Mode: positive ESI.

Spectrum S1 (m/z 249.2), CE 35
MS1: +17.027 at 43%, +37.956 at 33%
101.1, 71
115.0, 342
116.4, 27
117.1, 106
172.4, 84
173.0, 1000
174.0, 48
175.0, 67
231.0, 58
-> Best ion formula, uncertain: C13H29O4+. This spectrum alone may not be enough to confirm it. Eluted at 6.5 min.

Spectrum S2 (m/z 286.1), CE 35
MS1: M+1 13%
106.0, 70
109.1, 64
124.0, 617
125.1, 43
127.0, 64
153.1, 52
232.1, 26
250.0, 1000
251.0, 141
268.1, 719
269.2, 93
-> Best ion formula, uncertain: C12H16NO7+. This spectrum alone may not be enough to confirm it. Eluted at 14.4 min.

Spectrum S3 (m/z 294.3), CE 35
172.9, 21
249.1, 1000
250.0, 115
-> Best ion formula, uncertain: C15H36NO4+. This spectrum alone may not be enough to confirm it. Eluted at 6.5 min.

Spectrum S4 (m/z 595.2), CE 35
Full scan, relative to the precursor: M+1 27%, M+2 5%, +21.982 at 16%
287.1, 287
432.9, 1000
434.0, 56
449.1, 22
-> Best ion formula, uncertain: C27H31O15+. This spectrum alone may not be enough to confirm it. Eluted at 22.8 min.

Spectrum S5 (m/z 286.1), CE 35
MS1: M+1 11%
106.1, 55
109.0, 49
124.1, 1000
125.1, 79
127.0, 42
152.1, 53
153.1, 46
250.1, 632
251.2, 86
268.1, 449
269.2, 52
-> Best ion formula, uncertain: C12H16NO7+. This spectrum alone may not be enough to confirm it. Eluted at 13.3 min.

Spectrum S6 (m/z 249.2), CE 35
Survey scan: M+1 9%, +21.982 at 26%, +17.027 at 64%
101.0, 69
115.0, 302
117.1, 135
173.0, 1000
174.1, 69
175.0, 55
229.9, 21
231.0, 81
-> Best ion formula, uncertain: C13H29O4+. This spectrum alone may not be enough to confirm it. Eluted at 12.6 min.

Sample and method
Source given for the study: Arabidopsis thaliana
Mass spectrometer: LTQ-FT (Thermo Fisher Scientific)
This injection: organism: Arabidopsis thaliana; ecotype: T87; tissue: culture cell
Dataset: Arabidopsis thaliana T87 culture cell metabolite analysis
Repository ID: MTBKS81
